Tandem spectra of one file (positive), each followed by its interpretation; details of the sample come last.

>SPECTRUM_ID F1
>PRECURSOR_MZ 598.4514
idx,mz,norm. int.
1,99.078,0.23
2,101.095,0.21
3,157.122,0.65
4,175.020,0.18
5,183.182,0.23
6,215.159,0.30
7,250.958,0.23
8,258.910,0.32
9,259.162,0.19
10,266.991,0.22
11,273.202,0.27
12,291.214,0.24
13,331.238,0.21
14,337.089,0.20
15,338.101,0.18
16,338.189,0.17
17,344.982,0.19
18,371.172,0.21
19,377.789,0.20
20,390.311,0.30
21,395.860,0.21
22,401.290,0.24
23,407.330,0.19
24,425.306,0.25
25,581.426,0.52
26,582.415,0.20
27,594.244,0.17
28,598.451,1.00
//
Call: Tentative composition C30H64NO10+. This ion alone may not settle the call. Much of the strong signal is not assigned to this ion. tR 370 s.

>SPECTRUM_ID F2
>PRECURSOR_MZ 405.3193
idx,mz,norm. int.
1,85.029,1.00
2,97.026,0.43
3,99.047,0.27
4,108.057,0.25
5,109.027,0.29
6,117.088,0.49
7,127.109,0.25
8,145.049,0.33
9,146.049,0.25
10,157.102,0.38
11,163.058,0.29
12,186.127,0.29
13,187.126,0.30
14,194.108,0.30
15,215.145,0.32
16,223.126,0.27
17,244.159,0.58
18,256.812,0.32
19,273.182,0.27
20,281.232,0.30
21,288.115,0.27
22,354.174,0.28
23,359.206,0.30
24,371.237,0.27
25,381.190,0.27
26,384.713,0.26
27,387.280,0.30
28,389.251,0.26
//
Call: Ion formula C22H45O6+; adduct and structure open. A better scan would help confirm this. Much of the strong signal is not assigned to this ion. tR 367 s.

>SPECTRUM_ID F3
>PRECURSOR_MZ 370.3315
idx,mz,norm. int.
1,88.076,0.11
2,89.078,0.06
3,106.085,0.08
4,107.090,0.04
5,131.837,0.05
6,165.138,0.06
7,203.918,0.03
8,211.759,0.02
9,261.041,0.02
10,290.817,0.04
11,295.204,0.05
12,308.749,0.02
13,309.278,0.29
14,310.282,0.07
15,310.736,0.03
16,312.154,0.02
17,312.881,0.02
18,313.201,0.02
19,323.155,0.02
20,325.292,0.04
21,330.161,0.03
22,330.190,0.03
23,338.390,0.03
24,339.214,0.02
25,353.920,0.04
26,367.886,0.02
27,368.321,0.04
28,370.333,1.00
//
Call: Tentative composition C22H44NO3+. tR 390 s.

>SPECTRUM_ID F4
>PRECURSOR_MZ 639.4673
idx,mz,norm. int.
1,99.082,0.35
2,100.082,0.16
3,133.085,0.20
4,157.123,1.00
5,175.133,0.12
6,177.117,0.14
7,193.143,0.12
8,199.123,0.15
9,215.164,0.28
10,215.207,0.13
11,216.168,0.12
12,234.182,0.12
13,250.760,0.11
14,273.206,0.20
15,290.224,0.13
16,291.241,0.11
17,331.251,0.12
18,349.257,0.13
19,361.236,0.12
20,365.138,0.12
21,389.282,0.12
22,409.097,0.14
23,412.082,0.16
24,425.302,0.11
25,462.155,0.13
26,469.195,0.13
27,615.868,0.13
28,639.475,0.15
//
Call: Likely formula C33H66O11 ([M+H]+, ion C33H67O11+). A better scan would help confirm this. tR 391 s.
Peak assignments: 99.082 = C6H11O+; 133.085 = C6H13O3+; 157.123 = C9H17O2+; 175.133 = C9H19O3+; 193.143 = C9H21O4+; 215.164 = C12H23O3+; 273.206 = C15H29O4+; 349.257 = C18H37O6+

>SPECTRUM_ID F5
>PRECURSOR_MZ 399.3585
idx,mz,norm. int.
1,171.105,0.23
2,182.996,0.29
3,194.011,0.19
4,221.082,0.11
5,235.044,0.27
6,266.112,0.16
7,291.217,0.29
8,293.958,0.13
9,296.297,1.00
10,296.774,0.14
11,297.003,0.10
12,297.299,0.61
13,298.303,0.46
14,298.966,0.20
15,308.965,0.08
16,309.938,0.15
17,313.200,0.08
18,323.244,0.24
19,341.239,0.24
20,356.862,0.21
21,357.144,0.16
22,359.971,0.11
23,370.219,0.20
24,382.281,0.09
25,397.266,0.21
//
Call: Tentative composition C23H47N2O3+. Much of the strong signal is not assigned to this ion. tR 361 s.

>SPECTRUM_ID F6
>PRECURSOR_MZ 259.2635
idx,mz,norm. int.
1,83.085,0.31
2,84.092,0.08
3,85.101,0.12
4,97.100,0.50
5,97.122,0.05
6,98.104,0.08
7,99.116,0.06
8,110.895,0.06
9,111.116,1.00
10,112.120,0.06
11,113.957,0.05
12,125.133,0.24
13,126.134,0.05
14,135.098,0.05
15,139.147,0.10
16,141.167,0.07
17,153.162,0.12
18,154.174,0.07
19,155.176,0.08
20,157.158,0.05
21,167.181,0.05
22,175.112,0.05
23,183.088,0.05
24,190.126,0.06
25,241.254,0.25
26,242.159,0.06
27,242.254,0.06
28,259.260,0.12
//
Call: Likely formula C16H34O2 ([M+H]+, ion C16H35O2+). tR 371 s.
Chance of each structure for C16H34O2 [M+H]+: hexadecane-4,13-diol, CCCC(O)CCCCCCCCC(O)CCC (0.04); hexadecane-1,9-diol, CCCCCCCC(O)CCCCCCCCO (in silico) (0.03); hexadecane-1,6-diol, CCCCCCCCCCC(O)CCCCCO (in silico) (0.03); hexadecane-1,2-diol, CCCCCCCCCCCCCCC(O)CO (0.03); none of these (0.87)
Peak assignments: 83.085 = C6H11+; 85.101 = C6H13+; 97.100 = C7H13+; 99.116 = C7H15+; 111.116 = C8H15+; 125.133 = C9H17+; 139.147 = C10H19+; 157.158 = C10H21O+; 241.254 = C16H33O+ (loss of H2O); 259.260 = C16H35O2+ precursor

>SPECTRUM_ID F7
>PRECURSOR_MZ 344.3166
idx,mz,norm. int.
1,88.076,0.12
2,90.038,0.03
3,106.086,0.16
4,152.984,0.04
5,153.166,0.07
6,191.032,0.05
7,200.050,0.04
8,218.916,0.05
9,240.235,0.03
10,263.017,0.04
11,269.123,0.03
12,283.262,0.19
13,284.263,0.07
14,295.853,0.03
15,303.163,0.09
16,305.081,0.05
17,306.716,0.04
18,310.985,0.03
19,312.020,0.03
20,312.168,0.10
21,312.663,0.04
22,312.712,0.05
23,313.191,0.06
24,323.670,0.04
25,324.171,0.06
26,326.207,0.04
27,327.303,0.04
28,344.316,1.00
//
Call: Tentative composition C20H42NO3+. tR 378 s.

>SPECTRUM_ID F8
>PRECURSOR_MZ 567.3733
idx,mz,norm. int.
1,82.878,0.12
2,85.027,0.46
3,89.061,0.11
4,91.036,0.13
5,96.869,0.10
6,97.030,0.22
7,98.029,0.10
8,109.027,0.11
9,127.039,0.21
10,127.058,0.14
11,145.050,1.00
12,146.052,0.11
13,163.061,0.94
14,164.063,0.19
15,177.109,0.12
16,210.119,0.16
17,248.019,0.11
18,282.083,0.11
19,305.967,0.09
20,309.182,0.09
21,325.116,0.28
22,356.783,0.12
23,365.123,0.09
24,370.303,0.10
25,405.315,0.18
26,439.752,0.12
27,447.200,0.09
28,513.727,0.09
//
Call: Likely formula C28H54O11 ([M+H]+, ion C28H55O11+). A better scan would help confirm this. tR 379 s.
Chance of each structure for C28H54O11 [M+H]+: CCCCCCCCCCCCCCCCOC1OC(CO)C(OC2OC(CO)C(O)C(O)C2O)C(O)C1O (0.10); CCCCCCCCCCCCCCCCOC1OC(CO)C(O)C(O)C1OC1OC(CO)C(O)C(O)C1O (0.08); none of these (0.82)
Peak assignments: 85.027 = C4H5O2+; 109.027 = C6H5O2+; 127.039 = C6H7O3+; 145.050 = C6H9O4+; 163.061 = C6H11O5+; 309.182 = C21H25O2+

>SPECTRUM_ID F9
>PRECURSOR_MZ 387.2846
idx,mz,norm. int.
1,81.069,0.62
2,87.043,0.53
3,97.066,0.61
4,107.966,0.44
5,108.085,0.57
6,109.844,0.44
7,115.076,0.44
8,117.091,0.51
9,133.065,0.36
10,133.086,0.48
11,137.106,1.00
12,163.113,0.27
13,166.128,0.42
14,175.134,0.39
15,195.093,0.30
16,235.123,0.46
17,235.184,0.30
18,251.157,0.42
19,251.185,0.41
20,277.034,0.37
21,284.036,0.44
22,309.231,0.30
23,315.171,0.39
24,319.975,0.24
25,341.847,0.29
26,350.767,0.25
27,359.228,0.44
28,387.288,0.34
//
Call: Small ions: 163.113 C11H15O+, 115.076 C6H11O2+, 87.043 C4H7O2+. Formula: undetermined. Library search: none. tR 367 s.

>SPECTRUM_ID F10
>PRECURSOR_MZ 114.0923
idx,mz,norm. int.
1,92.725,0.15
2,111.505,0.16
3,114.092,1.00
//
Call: Ion formula C6H12NO+; adduct and structure open. A better scan would help confirm this. tR 374 s.

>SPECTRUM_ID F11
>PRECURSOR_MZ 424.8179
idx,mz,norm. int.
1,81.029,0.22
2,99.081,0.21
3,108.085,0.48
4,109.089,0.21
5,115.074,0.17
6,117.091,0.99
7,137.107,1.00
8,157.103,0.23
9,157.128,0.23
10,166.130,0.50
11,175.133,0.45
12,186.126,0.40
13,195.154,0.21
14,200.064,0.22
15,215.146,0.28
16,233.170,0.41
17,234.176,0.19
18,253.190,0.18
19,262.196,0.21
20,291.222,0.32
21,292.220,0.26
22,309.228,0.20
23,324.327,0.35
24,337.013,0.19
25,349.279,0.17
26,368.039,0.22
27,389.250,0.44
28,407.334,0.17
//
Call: Small ions: 137.107 C8H13N2+, 99.081 C6H11O+. Formula: undetermined. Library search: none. tR 383 s.

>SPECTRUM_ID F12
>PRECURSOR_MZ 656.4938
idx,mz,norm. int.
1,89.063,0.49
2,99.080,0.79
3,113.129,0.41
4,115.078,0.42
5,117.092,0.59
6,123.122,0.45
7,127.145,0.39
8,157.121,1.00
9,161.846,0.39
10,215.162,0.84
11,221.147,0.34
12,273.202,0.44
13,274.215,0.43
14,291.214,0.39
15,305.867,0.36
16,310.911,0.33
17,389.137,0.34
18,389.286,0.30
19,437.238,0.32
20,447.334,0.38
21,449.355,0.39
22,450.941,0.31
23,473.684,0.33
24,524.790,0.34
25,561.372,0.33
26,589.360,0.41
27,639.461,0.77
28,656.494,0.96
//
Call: Tentative composition C33H70NO11+. This ion alone may not settle the call. tR 389 s.

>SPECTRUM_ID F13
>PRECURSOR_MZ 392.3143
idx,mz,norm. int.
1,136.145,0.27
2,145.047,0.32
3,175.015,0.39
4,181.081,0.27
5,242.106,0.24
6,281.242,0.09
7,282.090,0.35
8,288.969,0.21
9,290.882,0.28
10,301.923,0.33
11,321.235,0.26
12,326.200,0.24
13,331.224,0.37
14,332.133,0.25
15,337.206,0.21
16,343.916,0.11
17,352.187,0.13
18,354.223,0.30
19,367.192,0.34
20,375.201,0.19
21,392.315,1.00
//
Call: Tentative composition C22H43NNaO3+. This ion alone may not settle the call. Much of the strong signal is not assigned to this ion. tR 388 s.

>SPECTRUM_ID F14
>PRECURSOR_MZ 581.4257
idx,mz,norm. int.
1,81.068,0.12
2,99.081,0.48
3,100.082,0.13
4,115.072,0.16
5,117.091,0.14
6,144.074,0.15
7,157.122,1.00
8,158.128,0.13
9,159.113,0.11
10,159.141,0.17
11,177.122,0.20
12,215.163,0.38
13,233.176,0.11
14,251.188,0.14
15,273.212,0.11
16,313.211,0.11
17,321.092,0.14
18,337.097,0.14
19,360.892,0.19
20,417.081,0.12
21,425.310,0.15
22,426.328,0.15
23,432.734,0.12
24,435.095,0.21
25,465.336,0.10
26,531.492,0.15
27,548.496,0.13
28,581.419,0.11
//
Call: Tentative composition C30H61O10+. Much of the strong signal is not assigned to this ion. tR 372 s.

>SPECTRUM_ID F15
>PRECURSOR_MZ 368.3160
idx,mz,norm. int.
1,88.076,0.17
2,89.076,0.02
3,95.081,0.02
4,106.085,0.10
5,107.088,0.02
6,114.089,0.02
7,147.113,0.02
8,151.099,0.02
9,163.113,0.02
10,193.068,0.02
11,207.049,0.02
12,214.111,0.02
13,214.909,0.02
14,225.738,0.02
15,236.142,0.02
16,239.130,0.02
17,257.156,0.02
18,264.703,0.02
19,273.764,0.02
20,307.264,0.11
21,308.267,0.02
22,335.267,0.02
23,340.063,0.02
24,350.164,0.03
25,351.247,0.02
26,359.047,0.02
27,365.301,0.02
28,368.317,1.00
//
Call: Tentatively the lipid FA 18:2 amide of diethanolamine (C22H41NO3, [M+H]+). tR 365 s.
Peak assignments: 88.076 = C4H10NO+; 106.085 = C4H12NO2+; 163.113 = C11H15O+; 307.264 = C20H35O2+ (loss of C2H7NO); 368.317 = C22H42NO3+ precursor

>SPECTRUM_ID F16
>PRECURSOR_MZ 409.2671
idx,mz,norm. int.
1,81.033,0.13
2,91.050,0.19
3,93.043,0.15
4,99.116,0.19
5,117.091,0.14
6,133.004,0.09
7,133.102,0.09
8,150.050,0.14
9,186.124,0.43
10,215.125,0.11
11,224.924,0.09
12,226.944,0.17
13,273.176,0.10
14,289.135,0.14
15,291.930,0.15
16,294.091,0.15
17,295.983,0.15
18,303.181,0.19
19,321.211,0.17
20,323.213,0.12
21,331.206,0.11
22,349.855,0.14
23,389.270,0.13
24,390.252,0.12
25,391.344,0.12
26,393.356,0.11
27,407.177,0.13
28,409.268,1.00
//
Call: Small ions: 133.102 C10H13+, 99.116 C7H15+. Formula: undetermined. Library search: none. tR 367 s.

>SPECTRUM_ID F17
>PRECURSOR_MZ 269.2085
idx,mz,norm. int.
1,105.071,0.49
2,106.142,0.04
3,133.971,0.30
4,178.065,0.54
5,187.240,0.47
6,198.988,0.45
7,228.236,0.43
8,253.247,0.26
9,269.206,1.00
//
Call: Ion formula C14H30NaO3+; adduct and structure open. This ion alone may not settle the call. Much of the strong signal is not assigned to this ion. tR 369 s.

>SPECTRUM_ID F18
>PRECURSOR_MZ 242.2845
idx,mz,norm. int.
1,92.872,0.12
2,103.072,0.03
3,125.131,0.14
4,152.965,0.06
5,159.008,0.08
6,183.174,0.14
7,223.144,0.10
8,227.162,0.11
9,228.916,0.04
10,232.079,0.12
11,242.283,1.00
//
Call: Tentative composition C16H36N+. tR 374 s.

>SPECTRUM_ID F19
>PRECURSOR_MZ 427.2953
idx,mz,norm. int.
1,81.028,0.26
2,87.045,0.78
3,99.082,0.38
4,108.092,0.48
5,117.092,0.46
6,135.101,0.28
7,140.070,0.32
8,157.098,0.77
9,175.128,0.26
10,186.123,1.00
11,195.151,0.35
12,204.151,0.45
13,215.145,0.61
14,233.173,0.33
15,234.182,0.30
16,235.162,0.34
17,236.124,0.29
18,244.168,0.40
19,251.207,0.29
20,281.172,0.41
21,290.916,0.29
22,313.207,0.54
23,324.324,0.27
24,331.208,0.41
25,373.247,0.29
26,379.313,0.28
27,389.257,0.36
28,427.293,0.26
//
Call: Small ions: 135.101 C6H15O3+, 117.092 C6H13O2+, 87.045 C4H7O2+. Formula: undetermined. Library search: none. tR 385 s.

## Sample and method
Source given for the study: Homo sapiens
Mass spectrometer: maXis
Preparation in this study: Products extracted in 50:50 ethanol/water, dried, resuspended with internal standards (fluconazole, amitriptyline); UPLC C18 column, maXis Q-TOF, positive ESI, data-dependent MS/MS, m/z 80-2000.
Method: UPLC-Q-TOF maXis positive mode
Material: personal beauty product
Dataset: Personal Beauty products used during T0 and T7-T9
